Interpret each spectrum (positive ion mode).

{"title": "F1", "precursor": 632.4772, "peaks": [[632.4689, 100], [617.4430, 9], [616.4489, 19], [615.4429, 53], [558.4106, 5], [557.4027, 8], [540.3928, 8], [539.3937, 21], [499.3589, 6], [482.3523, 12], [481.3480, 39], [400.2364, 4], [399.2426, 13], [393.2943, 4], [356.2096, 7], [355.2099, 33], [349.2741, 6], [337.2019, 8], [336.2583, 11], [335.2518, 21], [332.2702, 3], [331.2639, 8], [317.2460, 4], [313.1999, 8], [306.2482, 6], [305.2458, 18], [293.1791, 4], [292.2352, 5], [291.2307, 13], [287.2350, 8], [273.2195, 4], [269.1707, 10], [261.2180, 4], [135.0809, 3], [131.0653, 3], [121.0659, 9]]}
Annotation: Best ion formula, uncertain: C34H66NO9+. Confidence 0.59. RT = 1715 s.
Annotated peaks: 632.4689: C34H66NO9+ (precursor); 615.4429: C34H63O9+; 557.4027: C31H57O8+; 539.3937: C31H55O7+; 499.3589: C28H51O7+; 331.2639: C22H35O2+; 317.2460: C21H33O2+; 313.1999: C17H29O5+; 305.2458: C20H33O2+; 291.2307: C19H31O2+; 287.2350: C20H31O+; 273.2195: C19H29O+; 269.1707: C15H25O4+; 261.2180: C18H29O+; 135.0809: C9H11O+; 121.0659: C8H9O+

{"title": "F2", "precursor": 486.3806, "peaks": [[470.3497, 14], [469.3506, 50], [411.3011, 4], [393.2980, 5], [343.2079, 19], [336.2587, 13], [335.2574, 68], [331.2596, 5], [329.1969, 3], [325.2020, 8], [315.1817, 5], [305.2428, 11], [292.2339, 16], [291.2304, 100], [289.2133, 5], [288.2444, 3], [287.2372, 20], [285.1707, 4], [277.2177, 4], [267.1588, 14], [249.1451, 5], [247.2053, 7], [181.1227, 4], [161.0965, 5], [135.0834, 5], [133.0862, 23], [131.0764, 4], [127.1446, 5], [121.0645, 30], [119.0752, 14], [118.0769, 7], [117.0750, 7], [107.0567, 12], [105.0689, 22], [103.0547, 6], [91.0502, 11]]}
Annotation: Best ion formula, uncertain: C27H52NO6+. Much of the strong signal is not assigned to this ion. RT = 1702 s

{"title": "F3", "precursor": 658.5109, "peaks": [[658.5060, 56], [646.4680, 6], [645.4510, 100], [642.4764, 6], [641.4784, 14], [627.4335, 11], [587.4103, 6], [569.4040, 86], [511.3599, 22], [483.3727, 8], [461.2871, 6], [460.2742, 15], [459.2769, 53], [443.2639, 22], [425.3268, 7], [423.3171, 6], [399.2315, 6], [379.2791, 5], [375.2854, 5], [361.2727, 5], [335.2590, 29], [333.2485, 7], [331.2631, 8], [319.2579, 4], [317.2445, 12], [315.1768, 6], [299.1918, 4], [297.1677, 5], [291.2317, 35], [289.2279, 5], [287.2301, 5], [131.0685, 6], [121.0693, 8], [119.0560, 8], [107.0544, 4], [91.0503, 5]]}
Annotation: Best ion formula, uncertain: C33H72NO11+. The call may need more than this one scan. Confidence 0.58. RT = 1676 s.
Annotated peaks: 658.5060: C33H72NO11+ (precursor); 642.4764: C32H68NO11+; 641.4784: C33H69O11+; 460.2742: C19H42NO11+; 459.2769: C20H43O11+; 361.2727: C23H37O3+; 331.2631: C22H35O2+; 319.2579: C21H35O2+; 317.2445: C21H33O2+; 315.1768: C16H27O6+; 297.1677: C16H25O5+; 291.2317: C19H31O2+; 131.0685: C6H11O3+

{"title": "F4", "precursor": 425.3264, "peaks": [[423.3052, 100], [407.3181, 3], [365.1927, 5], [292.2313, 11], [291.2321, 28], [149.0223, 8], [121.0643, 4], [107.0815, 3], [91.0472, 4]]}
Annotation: Best ion formula, uncertain: C25H45O5+. Much of the strong signal is not assigned to this ion. RT = 1714 s

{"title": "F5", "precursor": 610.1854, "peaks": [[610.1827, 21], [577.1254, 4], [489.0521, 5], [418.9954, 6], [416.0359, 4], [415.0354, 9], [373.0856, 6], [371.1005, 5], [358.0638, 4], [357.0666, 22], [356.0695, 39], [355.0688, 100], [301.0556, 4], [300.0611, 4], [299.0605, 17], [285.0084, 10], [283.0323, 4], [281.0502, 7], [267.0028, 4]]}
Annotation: Reads as siloxane background ion. Confidence 0.95. RT = 1684 s

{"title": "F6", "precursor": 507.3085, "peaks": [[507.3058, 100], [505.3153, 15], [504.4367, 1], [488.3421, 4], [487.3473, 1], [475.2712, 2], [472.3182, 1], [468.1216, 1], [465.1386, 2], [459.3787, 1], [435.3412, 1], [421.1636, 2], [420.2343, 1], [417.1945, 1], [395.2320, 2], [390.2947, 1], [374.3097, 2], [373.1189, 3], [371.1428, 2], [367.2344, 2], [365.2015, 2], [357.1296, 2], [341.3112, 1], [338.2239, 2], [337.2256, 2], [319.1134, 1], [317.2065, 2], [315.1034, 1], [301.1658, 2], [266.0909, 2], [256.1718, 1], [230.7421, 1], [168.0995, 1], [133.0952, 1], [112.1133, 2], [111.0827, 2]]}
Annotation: By mass alone: 133.0952 C5H13N2O2+, 112.1133 C7H14N+. RT = 1706 s

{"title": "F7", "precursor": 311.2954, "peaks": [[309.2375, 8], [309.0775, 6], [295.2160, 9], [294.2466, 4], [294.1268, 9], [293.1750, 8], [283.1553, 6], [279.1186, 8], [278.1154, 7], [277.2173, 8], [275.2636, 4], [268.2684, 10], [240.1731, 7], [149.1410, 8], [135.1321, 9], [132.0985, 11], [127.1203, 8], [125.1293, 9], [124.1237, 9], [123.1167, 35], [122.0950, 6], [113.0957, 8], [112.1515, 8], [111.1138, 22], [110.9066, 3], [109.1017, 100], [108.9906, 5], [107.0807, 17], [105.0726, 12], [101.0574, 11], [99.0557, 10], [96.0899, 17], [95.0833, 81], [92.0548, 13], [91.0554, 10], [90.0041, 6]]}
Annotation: Ion C20H39O2+, likely [M+H]+ of C20H38O2; structure open. Confidence 0.79. RT = 1693 s.
Annotated peaks: 123.1167: C9H15+; 113.0957: C7H13O+; 109.1017: C8H13+; 101.0574: C5H9O2+; 95.0833: C7H11+; 91.0554: C7H7+

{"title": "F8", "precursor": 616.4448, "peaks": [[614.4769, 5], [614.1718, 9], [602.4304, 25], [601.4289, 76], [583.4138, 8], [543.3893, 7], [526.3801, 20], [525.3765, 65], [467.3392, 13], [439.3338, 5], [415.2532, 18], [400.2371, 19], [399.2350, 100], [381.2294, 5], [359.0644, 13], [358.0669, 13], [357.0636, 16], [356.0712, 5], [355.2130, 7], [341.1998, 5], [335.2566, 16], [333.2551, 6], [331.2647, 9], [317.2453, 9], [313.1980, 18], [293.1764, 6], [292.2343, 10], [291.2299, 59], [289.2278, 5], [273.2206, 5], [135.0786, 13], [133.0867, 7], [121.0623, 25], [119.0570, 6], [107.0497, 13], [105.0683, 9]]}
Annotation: Best ion formula, uncertain: C33H62NO9+. Confidence 0.65. RT = 1697 s.
Annotated peaks: 543.3893: C30H55O8+; 525.3765: C30H53O7+; 467.3392: C27H47O6+; 399.2350: C21H35O7+; 355.2130: C19H31O6+; 335.2566: C21H35O3+; 333.2551: C25H33+; 331.2647: C22H35O2+; 317.2453: C21H33O2+; 313.1980: C17H29O5+; 291.2299: C19H31O2+; 273.2206: C19H29O+; 135.0786: C9H11O+; 107.0497: C7H7O+; 105.0683: C8H9+

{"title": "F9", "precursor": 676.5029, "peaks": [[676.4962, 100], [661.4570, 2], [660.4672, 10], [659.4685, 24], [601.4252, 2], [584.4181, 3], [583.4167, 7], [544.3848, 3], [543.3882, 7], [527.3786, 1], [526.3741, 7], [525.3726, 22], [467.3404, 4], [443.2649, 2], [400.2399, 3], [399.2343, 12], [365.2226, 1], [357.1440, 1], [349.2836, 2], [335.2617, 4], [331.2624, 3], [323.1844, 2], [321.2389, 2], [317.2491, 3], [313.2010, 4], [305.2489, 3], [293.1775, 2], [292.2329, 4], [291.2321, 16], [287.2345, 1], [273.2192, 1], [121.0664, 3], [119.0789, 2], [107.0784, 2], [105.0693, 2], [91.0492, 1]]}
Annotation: Best ion formula, uncertain: C36H70NO10+. Confidence 0.73. RT = 1708 s.
Annotated peaks: 676.4962: C36H70NO10+ (precursor); 660.4672: C35H66NO10+; 659.4685: C36H67O10+; 601.4252: C33H61O9+; 583.4167: C33H59O8+; 544.3848: C29H54NO8+; 543.3882: C30H55O8+; 365.2226: C28H29+; 349.2836: C26H37+; 331.2624: C22H35O2+; 323.1844: C18H27O5+; 321.2389: C20H33O3+; 317.2491: C21H33O2+; 313.2010: C17H29O5+; 305.2489: C20H33O2+; 291.2321: C19H31O2+; 287.2345: C20H31O+; 273.2192: C19H29O+; 105.0693: C8H9+

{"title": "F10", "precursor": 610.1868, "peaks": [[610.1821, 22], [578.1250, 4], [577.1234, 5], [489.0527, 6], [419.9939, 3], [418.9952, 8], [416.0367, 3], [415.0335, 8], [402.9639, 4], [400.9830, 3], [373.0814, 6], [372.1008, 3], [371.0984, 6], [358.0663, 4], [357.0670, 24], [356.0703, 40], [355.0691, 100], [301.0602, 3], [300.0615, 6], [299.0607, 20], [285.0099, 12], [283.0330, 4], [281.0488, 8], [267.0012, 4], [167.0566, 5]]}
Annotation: Reads as siloxane background ion. Confidence 0.95. RT = 1714 s

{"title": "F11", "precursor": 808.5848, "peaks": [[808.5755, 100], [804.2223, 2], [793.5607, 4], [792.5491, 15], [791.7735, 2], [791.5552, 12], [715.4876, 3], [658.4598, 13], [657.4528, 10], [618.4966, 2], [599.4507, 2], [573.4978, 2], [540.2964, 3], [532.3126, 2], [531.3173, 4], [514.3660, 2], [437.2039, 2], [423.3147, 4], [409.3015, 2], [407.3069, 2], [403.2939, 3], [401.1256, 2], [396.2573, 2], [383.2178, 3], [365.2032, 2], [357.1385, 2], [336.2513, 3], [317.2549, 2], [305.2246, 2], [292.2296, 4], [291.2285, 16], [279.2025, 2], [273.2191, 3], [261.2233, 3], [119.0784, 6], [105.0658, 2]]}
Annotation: Losses from the precursor: NH3 to 791.5552. RT = 1685 s

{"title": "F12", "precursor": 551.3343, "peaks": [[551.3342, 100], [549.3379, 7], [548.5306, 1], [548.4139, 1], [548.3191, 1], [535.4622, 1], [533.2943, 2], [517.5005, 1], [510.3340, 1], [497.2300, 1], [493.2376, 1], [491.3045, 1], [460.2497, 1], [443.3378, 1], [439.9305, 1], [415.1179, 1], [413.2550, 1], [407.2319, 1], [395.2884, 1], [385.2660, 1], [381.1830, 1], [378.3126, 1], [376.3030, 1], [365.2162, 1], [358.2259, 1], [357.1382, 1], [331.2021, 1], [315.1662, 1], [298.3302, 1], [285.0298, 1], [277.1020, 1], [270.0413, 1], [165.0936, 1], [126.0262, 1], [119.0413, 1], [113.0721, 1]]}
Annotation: Losses from the precursor: C2H4O2 to 491.3045. By mass alone: 113.0721 C5H9N2O+. RT = 1700 s

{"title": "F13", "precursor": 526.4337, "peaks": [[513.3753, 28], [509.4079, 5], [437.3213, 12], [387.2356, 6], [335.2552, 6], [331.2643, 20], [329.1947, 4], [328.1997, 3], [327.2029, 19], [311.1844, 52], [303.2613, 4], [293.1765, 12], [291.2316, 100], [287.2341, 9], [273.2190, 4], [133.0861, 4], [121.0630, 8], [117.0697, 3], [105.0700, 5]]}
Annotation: Best ion formula, uncertain: C27H60NO8+. Much of the strong signal is not assigned to this ion. RT = 1698 s

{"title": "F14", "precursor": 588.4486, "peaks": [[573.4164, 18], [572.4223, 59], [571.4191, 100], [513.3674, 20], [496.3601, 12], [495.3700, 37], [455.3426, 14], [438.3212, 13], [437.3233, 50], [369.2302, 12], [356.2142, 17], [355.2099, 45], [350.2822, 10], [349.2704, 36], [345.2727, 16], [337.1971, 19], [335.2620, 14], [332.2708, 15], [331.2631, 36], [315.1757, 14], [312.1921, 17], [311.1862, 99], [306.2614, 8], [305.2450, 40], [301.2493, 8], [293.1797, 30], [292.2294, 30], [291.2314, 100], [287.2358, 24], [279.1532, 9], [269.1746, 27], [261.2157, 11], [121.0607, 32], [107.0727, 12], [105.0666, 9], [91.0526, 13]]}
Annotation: Best ion formula, uncertain: C32H62NO8+. Confidence 0.79. RT = 1721 s.
Annotated peaks: 571.4191: C32H59O8+; 495.3700: C29H51O6+; 306.2614: C16H36NO4+; 305.2450: C20H33O2+; 301.2493: C21H33O+; 291.2314: C19H31O2+; 287.2358: C20H31O+; 269.1746: C15H25O4+; 91.0526: C7H7+

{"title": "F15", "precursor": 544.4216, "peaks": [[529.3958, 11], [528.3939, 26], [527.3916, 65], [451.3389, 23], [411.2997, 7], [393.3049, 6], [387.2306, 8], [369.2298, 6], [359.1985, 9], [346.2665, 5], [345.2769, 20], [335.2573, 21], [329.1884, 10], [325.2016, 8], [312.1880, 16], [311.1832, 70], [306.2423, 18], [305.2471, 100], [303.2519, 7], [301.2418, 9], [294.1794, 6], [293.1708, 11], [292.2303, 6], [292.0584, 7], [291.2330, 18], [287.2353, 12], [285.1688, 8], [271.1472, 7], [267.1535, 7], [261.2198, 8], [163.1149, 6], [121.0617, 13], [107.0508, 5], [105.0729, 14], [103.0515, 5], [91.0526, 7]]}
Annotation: Ion C30H58NO7+, likely [M+NH4]+ of C30H54O7; structure open. Much of the strong signal is not assigned to this ion. RT = 1732 s

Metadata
Sample origin: Streptomyces
MS platform: micrOTOF-Q II
Study design: Marine bacteria isolated from Brazilian waters were grown in A1 liquid medium and extracted with ethyl acetate. The design compares different isolates against a medium-only control.
Preparation in this study: Cultivation in A1 liquid medium, ethyl acetate extraction, LC-MS on micrOTOF-Q II.
Extract: ethyl acetate
Material: bacterial culture extract
Strain: BRB-033
Medium: A1 liquid medium
Method: micrOTOF-Q II
Dataset: Marine Bacteria from Sao / Brazil
Accession: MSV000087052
